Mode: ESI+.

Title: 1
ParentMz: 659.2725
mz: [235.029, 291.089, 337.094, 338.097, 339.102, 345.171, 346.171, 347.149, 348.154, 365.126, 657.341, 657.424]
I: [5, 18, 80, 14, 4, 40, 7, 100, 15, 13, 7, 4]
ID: Formula candidates: C34H43O13+ (score 0.21, explains 85%). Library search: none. RT 6.5 min.

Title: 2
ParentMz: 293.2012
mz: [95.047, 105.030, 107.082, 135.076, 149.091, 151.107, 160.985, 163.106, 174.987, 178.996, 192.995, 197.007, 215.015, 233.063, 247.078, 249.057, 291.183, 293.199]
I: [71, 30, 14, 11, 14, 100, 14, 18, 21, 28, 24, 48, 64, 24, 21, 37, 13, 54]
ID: Formula: undetermined. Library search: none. RT 6.2 min.

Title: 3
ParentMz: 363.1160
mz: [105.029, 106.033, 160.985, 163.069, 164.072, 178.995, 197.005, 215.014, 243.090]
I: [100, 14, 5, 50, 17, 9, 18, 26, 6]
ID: Formula candidates: C18H17F2N2O4+ (score 0.12, explains 88%). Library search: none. RT 6.7 min.

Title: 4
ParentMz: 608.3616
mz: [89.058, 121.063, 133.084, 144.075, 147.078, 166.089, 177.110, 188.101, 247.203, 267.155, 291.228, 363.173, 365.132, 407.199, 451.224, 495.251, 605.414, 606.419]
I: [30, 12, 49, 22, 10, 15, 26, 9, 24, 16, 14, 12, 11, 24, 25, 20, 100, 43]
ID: Low-mass fragments fit 144.075 C5H10N3O2+, 89.058 C4H9O2+. Formula: undetermined. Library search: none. RT 6.8 min.

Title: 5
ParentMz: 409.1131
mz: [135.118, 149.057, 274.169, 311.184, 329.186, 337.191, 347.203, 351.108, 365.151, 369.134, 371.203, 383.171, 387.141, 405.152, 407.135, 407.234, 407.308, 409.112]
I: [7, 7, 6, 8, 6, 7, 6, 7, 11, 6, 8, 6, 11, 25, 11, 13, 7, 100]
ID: Low-mass fragments fit 135.118 C10H15+. Formula: undetermined. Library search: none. RT 6.3 min.

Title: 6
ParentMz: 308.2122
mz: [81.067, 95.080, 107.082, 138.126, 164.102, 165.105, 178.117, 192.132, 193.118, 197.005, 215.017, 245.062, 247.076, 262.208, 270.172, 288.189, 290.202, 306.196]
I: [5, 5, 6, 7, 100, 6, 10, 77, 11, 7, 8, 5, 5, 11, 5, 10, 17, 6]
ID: Precursor loses H2O to 290.202, CH2O2 to 262.208. Formula: undetermined. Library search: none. RT 6.3 min.

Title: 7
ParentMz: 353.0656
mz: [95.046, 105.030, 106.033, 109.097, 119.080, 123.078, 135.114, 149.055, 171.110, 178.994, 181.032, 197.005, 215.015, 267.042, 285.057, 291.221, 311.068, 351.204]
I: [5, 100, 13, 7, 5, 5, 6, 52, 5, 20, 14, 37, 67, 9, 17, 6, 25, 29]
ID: Formula candidates: C11H17N2O9S+ (score 0.29, explains 84%). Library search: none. RT 6.0 min.

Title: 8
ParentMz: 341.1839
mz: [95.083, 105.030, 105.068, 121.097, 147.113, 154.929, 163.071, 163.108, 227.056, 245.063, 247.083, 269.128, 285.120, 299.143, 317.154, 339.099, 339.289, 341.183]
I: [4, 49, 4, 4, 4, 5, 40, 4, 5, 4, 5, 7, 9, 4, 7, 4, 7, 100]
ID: Precursor loses C4H8 to 285.120. Formula: undetermined. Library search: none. RT 5.9 min.

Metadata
Source: Homo sapiens
Instrument: impact
Preparation in this study: C18 reversed-phase UHPLC on a Bruker Maxis Impact, positive polarity LC-MS/MS. Solvent blanks, standard mixes and swab blanks run alongside samples.
Material: Urine
Method: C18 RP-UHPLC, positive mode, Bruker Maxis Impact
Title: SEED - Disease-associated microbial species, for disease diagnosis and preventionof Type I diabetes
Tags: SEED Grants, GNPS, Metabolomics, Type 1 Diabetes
